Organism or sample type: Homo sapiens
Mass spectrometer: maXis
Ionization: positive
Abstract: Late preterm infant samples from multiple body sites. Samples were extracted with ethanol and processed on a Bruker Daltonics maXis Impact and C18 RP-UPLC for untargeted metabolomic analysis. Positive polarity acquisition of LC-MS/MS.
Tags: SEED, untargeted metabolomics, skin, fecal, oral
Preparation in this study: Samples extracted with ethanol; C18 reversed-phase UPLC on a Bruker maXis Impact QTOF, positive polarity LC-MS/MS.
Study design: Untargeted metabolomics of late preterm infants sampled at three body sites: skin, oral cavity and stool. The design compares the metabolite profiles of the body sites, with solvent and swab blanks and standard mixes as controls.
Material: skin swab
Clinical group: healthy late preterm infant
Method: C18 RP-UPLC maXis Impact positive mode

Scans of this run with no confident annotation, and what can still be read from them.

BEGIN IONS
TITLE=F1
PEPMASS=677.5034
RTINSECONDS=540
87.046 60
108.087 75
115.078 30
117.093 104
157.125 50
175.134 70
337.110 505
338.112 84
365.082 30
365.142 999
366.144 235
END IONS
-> Ion formula probably C37H70N2NaO7+. A better scan would help confirm this.

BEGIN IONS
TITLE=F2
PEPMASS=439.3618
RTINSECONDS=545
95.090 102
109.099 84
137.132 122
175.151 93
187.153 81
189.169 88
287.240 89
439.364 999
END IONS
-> The ion is C30H47O2+. A better scan would help confirm this.

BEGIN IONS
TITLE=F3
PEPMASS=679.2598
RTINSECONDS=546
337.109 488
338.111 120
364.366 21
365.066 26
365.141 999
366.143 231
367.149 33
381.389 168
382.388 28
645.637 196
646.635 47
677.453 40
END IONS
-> Tentative formulas, best first: C33H43O15+, score 0.36.

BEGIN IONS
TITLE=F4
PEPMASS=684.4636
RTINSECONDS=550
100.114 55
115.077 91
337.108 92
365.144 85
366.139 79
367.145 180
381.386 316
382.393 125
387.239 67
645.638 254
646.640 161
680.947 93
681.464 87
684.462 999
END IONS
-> Low-mass fragments fit 115.077 C6H11O2+, 100.114 C6H14N+.

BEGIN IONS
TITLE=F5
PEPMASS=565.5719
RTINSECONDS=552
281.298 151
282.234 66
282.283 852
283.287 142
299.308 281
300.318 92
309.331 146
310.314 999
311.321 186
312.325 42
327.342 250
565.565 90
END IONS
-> [M+H]+ of C36H72N2O2; a weak lead is N-[2-(hexadecanoylamino)ethyl]octadecanamide, CCCCCCCCCCCCCCCCCC(=O)NCCNC(=O)CCCCCCCCCCCCCCC or something close to it. A better scan would help confirm this.
Possible structures for C36H72N2O2 [M+H]+ (probability): N-[2-(hexadecanoylamino)ethyl]octadecanamide, CCCCCCCCCCCCCCCCCC(=O)NCCNC(=O)CCCCCCCCCCCCCCC: 0.65; none of these: 0.35
Peak assignments: 565.565: C36H73N2O2+ (precursor); 310.314: C20H40NO+; 299.308: C18H39N2O+; 282.283: C18H36NO+; 281.298: C18H37N2+

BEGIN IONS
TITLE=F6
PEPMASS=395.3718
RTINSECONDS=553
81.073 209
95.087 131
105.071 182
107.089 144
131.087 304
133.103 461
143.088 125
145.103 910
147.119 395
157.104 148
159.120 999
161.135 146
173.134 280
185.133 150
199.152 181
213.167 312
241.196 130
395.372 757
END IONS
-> Ion formula probably C29H47+. A better scan would help confirm this.
Possible structures (probability): Ikshusterol, CCC(CCC(C)C1CCC2C3C(O)C=C4CC(O)CCC4(C)C3CCC12C)C(C)C as [M+H-2H2O]+: 0.13; Stigmast-4-ene-3,6-diol, CCC(CCC(C)C1CCC2C3CC(O)C4=CC(O)CCC4(C)C3CCC12C)C(C)C as [M+H-2H2O]+: 0.03; CCC(CCC(C)C1CCC2C3C=CC4=CC=CCC4(C)C3CCC12C)C(C)C as [M+H]+: 0.03; none of these: 0.81
Peak assignments: 395.372: C29H47+ (precursor); 241.196: C18H25+; 185.133: C14H17+; 173.134: C13H17+; 161.135: C12H17+; 145.103: C11H13+; 133.103: C10H13+; 131.087: C10H11+; 105.071: C8H9+; 95.087: C7H11+

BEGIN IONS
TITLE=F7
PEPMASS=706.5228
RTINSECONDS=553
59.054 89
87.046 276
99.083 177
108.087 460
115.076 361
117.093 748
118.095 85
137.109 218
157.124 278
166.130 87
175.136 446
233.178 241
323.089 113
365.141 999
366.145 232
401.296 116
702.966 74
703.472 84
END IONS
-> Low-mass fragments fit 137.109 C8H13N2+, 117.093 C6H13O2+, 87.046 C4H7O2+.

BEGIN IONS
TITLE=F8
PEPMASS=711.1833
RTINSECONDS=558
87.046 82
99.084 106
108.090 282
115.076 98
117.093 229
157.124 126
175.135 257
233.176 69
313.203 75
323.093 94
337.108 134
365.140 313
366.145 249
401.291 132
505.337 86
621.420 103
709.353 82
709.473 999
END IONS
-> Low-mass fragments fit 117.093 C6H13O2+, 87.046 C4H7O2+.

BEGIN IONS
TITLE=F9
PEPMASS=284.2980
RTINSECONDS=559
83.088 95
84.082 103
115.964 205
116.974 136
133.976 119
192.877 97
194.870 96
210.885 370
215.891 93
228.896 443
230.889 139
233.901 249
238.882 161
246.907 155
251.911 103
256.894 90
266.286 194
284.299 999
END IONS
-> Reads as inorganic or metal-containing ion.

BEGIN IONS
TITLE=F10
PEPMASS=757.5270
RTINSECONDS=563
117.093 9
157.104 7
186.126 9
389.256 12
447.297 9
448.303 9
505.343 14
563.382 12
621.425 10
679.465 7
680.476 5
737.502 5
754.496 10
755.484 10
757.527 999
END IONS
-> Ion formula probably C42H75N2NaO6P+. Another ion of the same compound would help confirm this.

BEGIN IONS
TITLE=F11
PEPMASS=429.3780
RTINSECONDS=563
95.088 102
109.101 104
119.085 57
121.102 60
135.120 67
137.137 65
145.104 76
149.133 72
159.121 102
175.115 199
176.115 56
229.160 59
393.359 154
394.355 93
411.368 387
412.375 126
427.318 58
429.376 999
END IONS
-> The ion is C29H49O2+. A better scan would help confirm this.

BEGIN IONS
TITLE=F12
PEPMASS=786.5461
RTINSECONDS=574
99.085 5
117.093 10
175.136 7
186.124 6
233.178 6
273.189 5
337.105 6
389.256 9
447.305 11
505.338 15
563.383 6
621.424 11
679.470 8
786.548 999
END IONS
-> Ion formula probably C44H78NNaO7P+. Another ion of the same compound would help confirm this.
Peak assignments: 786.548: C44H78NNaO7P+ (precursor); 186.124: C11H17NNa+

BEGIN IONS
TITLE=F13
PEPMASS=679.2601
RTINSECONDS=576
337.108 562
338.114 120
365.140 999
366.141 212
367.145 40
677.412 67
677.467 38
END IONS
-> Tentative formulas, best first: C33H43O15+, score 0.36.

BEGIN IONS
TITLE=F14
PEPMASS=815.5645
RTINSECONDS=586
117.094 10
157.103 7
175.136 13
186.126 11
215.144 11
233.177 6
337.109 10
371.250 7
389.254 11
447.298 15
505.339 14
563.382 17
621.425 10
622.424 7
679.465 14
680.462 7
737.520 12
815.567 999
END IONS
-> Ion formula probably C46H81NaO8P+. Another ion of the same compound would help confirm this.
Peak assignments: 815.567: C46H81NaO8P+ (precursor); 233.177: C12H25O4+; 215.144: C15H19O+; 157.103: C12H13+

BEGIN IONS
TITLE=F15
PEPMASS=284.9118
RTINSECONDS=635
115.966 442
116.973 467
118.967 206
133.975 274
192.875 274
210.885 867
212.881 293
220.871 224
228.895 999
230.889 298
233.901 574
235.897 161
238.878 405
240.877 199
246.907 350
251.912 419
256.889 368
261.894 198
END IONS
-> Reads as inorganic or metal-containing ion.

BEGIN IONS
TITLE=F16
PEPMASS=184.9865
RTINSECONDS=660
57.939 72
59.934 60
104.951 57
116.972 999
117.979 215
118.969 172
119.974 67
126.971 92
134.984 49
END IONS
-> Reads as inorganic or metal-containing ion.

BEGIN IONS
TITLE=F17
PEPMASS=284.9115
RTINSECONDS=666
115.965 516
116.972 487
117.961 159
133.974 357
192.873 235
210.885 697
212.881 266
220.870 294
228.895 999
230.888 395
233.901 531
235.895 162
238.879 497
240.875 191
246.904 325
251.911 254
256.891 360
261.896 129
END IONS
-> Reads as inorganic or metal-containing ion.

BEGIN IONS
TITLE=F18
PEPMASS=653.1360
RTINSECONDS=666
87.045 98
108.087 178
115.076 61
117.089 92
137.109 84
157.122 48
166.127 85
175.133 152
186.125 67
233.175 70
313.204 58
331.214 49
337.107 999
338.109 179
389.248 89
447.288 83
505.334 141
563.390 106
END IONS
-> Low-mass fragments fit 137.109 C8H13N2+, 87.045 C4H7O2+.

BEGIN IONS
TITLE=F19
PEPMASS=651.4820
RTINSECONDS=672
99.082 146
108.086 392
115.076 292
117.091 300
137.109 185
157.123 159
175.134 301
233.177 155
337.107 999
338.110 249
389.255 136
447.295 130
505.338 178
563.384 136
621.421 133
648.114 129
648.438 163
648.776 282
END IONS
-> Low-mass fragments fit 137.109 C8H13N2+.

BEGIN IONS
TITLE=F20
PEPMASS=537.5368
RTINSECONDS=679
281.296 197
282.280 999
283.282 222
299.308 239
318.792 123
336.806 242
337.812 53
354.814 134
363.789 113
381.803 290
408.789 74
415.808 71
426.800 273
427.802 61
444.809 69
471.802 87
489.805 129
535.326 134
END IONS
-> [M+H]+ of C34H68N2O2; a weak lead is N-[2-(hexadecanoylamino)ethyl]hexadecanamide, CCCCCCCCCCCCCCCC(=O)NCCNC(=O)CCCCCCCCCCCCCCC or something close to it. Some main peaks are unassigned, so the spectrum may be mixed.

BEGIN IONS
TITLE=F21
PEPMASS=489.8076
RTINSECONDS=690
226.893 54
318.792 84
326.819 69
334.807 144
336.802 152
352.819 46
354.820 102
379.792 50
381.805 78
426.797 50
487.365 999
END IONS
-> Reads as inorganic or metal-containing ion.

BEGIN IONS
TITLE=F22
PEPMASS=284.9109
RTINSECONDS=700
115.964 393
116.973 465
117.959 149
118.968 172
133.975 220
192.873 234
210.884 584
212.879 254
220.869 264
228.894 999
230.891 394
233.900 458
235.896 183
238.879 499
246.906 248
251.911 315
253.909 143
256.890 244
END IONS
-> Reads as inorganic or metal-containing ion.

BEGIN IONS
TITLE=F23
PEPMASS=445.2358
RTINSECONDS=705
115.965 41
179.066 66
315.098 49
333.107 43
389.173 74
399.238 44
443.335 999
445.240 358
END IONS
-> Ion formula probably C20H39NaO7P+. A better scan would help confirm this. Some main peaks are unassigned, so the spectrum may be mixed.

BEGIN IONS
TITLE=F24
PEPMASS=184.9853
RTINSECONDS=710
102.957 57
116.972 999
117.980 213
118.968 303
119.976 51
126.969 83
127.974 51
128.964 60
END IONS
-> Reads as inorganic or metal-containing ion.

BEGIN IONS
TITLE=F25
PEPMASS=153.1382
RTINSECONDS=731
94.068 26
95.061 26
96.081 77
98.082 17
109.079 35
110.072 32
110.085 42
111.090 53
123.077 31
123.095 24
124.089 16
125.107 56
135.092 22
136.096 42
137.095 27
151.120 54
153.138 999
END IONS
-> The ion is C9H17N2+.
